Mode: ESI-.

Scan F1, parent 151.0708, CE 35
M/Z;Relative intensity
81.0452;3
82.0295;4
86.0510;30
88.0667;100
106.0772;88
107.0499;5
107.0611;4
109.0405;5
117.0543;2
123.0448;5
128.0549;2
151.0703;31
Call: No confident match or formula. Eluted at 25 s.

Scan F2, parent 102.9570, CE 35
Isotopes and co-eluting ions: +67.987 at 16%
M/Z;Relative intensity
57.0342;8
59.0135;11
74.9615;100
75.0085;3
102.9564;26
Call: Losses from the precursor: CO to 74.9615. Eluted at 58 s.

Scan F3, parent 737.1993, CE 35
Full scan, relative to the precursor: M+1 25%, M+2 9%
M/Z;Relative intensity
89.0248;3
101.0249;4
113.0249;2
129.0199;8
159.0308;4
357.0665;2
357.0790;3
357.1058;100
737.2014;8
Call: Ion formula probably C24H42NaO24-. Another ion of the same compound would help confirm this. Eluted at 62 s.

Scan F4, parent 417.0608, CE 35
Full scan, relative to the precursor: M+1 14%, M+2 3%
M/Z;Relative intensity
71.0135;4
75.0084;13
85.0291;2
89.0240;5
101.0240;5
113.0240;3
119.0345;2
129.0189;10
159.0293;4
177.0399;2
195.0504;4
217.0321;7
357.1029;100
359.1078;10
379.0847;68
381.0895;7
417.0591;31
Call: No confident match or formula. Eluted at 63 s.

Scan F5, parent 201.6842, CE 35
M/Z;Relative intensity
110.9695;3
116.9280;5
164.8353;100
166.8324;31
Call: Reads as inorganic or metal-containing ion. (p = 0.65) The spectrum may be mixed. Eluted at 75 s.

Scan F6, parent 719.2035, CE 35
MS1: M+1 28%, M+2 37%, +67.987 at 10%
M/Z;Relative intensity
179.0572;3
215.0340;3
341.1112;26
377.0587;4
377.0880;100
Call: Tentative formulas, best first: C24H40N4O19P- (score 0.20, explains 92%). Eluted at 75 s.

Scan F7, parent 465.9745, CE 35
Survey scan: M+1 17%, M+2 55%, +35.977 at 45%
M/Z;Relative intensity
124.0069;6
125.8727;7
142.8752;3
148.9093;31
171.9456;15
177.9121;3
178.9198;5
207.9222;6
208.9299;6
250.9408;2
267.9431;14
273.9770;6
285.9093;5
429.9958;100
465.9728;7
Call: Reads as inorganic or metal-containing ion. (p = 0.80). Eluted at 75 s.

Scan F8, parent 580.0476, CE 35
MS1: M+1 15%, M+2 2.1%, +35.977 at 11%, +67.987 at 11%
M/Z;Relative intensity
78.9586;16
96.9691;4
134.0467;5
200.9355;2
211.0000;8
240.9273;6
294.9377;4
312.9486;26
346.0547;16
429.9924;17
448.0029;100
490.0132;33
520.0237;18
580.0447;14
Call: [M+Na-2H]- of C15H23N5O14P2; a weak lead is Adenosine 5'-diphosphoribose, Nc1ncnc2c1ncn2C1OC(COP(=O)(O)OP(=O)(O)OCC2OC(O)C(O)C2O)C(O)C1O or something close to it. Another ion of the same compound would help confirm this. (p = 0.51). Eluted at 82 s.
Peaks:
- 78.9586 O3P-
- 240.9273 C2H4NaO8P2-
- 448.0029 C10H13N5NaO10P2-
- 520.0237 C13H17N5NaO12P2- (C2H4O2 lost)
- 580.0447 precursor

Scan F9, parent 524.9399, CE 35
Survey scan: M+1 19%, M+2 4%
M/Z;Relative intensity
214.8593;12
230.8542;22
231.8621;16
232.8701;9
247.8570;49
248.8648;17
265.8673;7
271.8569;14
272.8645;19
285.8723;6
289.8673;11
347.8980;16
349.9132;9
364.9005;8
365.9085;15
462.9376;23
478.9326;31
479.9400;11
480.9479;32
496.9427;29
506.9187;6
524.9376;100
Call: Losses from the precursor: CO to 496.9427, CO2 to 480.9479, CH2O2 to 478.9326. Eluted at 85 s.

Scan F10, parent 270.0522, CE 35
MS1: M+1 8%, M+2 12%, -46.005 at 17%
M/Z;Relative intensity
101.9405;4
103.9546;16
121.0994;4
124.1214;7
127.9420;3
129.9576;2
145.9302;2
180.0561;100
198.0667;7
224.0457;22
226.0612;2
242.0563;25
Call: Ion formula probably C13H8N3O4-. (p = 0.62). Eluted at 90 s.
Peaks:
- 180.0561 C11H6N3- (C2H2O4 lost)
- 198.0667 C11H8N3O- (C2O3 lost)
- 242.0563 C12H8N3O3- (CO lost)

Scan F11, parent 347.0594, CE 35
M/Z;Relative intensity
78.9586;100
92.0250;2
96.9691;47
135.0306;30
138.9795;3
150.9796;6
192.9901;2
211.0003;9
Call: [M-H]- of C10H14N5O7P, probably adenosine 5'-monophosphate, Nc1ncnc2c1ncn2C1OC(COP(=O)(O)O)C(O)C1O. What was isolated is the M+1 isotope of that ion. (p = 0.80) The spectrum may be mixed. Eluted at 100 s.

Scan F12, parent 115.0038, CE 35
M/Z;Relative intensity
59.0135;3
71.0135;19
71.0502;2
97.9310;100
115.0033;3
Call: [M-H]- of C4H4O4, probably Fumaric acid, O=C(O)C=CC(=O)O. The spectrum may be mixed. Eluted at 138 s.

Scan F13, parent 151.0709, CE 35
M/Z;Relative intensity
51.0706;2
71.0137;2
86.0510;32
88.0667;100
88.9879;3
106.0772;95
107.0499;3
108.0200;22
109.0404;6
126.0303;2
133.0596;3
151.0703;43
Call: Unassigned. Eluted at 139 s.

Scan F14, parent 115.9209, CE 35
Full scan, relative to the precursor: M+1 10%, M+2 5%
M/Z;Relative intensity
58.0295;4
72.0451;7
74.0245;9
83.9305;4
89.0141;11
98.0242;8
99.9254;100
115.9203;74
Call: Unassigned. Eluted at 156 s.

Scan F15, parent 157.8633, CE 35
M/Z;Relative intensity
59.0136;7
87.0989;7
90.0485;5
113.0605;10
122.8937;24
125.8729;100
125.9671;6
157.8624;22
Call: Not annotated. Eluted at 177 s.

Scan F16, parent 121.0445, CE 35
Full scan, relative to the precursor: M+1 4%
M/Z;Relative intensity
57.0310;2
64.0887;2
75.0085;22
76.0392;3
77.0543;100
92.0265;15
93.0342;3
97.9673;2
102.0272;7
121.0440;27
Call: Losses from the precursor: CO2 to 77.0543. Eluted at 208 s.

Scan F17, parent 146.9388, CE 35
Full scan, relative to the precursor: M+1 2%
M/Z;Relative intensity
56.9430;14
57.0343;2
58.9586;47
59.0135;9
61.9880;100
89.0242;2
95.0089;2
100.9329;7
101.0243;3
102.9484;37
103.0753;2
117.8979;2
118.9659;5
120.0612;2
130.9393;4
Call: Reads as inorganic or metal-containing ion. (p = 0.80). Eluted at 221 s.

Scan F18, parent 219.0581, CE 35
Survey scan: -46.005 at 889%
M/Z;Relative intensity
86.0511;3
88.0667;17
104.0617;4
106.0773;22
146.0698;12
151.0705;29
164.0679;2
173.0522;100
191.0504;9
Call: Losses from the precursor: CH2O2 to 173.0522. Tentative formulas, best first: C12H12O2P- (score 0.18, explains 23%). Eluted at 272 s.

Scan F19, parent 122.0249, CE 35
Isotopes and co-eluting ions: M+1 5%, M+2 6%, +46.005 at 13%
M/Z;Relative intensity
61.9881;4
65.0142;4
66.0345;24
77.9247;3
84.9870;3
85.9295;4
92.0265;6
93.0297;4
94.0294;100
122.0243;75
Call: Losses from the precursor: CO to 94.0294. Tentative formulas, best first: C6H4NO2- (score 0.94, explains 60%). If right, neutral C6H5NO2, [M-H]-. Under C6H4NO2-: peaks explained: 94.0294 C5H4NO-, 66.0345 C4H4N-. Eluted at 320 s.

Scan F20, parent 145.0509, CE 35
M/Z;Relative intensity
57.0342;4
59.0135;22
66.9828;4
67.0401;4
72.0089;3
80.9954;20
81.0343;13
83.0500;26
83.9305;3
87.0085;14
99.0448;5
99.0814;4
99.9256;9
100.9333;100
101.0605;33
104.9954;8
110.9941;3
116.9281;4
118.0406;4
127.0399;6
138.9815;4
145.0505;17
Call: Composition C6H9O4-; not identified further. The spectrum may be mixed. Eluted at 325 s.

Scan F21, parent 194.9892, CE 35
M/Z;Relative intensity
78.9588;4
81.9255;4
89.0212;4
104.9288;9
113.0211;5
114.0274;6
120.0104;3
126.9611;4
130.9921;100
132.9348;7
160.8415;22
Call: Ion C4HF6O2-, likely [M-H]- of C4H2F6O2; structure open. (p = 0.89). Eluted at 340 s.
Peaks:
- 130.9921 C3F5- (CHFO2 lost)
Candidates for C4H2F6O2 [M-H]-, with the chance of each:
- 3,3,3-trifluoro-2-(trifluoromethyl)propanoic acid, O=C(O)C(C(F)(F)F)C(F)(F)F 0.40
- 2,2,3,3,4,4-hexafluorobutanoic acid, O=C(O)C(F)(F)C(F)(F)C(F)F 0.03
- other 0.57

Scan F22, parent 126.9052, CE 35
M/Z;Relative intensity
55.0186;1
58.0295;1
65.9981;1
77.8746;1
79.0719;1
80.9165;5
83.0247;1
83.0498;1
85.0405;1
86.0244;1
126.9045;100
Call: No confident match or formula. Eluted at 352 s.

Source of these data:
Species: Homo sapiens
Instrument: Thermo Orbitrap Fusion Lumos Tribrid
Clinical group: leukemia
Method: reversed-phase negative mode
Material: pre-infusion CD19 CAR-T cells
Sample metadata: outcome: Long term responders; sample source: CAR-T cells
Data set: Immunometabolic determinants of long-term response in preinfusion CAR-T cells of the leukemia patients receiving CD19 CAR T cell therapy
